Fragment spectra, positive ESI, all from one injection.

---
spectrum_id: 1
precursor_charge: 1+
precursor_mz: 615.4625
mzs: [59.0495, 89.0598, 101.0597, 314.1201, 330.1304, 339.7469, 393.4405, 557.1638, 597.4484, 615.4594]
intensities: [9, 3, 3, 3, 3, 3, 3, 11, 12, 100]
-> Tentative composition C38H63O6+. Eluted at 8.2 min.

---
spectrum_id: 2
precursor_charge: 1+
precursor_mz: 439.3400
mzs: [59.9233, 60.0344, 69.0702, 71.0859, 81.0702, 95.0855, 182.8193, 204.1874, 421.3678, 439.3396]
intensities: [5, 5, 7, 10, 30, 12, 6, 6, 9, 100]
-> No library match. Candidate ion formulas, none certain: C26H47O5+ (59% of fragment height). By mass alone: 95.0855 C7H11+, 81.0702 C6H9+, 71.0859 C5H11+, 69.0702 C5H9+. Eluted at 8.8 min.

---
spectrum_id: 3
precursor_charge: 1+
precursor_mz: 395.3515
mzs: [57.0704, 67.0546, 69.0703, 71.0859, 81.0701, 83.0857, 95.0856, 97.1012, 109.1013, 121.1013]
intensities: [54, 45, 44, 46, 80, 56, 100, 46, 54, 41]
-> Tentatively the lipid MG 22:1 (C25H48O4, [M+H-H2O]+). Confidence 0.88. Eluted at 8.7 min.
Peak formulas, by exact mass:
  57.0704 C4H9+
  67.0546 C5H7+
  69.0703 C5H9+
  71.0859 C5H11+
  81.0701 C6H9+
  83.0857 C6H11+
  95.0856 C7H11+
  97.1012 C7H13+
  109.1013 C8H13+
  121.1013 C9H13+

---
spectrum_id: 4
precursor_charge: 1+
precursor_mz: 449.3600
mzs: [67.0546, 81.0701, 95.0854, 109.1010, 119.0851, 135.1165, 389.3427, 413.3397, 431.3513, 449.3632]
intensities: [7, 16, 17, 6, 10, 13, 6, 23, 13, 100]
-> Tentative composition C28H49O4+. This scan alone may not settle the call. Confidence 0.88. Eluted at 8.1 min.
Peak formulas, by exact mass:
  67.0546 C5H7+
  81.0701 C6H9+
  95.0854 C7H11+
  109.1010 C8H13+
  119.0851 C9H11+
  135.1165 C10H15+
  389.3427 C26H45O2+ (loss of C2H4O2)
  431.3513 C28H47O3+ (loss of H2O)
  449.3632 C28H49O4+ precursor

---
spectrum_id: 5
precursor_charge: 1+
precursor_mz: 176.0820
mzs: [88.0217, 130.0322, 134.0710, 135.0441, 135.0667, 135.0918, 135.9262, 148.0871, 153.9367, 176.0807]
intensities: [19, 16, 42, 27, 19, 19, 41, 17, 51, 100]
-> Tentative composition C9H10N3O+. Eluted at 8.4 min.

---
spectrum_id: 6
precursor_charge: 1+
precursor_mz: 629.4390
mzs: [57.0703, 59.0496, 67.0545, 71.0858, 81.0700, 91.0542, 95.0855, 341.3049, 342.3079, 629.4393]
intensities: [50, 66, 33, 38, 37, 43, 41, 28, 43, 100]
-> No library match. No formula scored well. By mass alone: 95.0855 C7H11+, 91.0542 C7H7+, 81.0700 C6H9+, 71.0858 C5H11+, 67.0545 C5H7+, 59.0496 C3H7O+, 57.0703 C4H9+. Eluted at 8.1 min.

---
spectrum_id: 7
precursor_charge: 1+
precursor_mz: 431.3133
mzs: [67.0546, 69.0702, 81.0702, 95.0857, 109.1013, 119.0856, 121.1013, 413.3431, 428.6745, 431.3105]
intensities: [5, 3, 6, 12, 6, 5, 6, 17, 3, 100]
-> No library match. No formula scored well. By mass alone: 121.1013 C9H13+, 119.0856 C9H11+, 109.1013 C8H13+, 95.0857 C7H11+, 81.0702 C6H9+, 69.0702 C5H9+, 67.0546 C5H7+. Eluted at 8.5 min.

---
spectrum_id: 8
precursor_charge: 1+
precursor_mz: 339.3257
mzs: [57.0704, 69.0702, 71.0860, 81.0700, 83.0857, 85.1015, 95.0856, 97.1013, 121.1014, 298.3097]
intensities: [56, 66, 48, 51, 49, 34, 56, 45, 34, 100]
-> Ion formula C22H43O2+; adduct and structure open. Class: Fatty Acyls. Confidence 0.98. Eluted at 8.2 min.
Peak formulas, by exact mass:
  57.0704 C4H9+
  69.0702 C5H9+
  71.0860 C5H11+
  81.0700 C6H9+
  83.0857 C6H11+
  85.1015 C6H13+
  95.0856 C7H11+
  97.1013 C7H13+
  121.1014 C9H13+

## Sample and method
Species: Mus musculus
Acquired on: Q Exactive
Material: serum
Method: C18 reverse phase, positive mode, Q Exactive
Strain: C57BL/6N
Treatment: control (no sleep deprivation)
Extract: methanol-water (4:1)
Health: healthy
Project: ONR Primary - plasma
Repository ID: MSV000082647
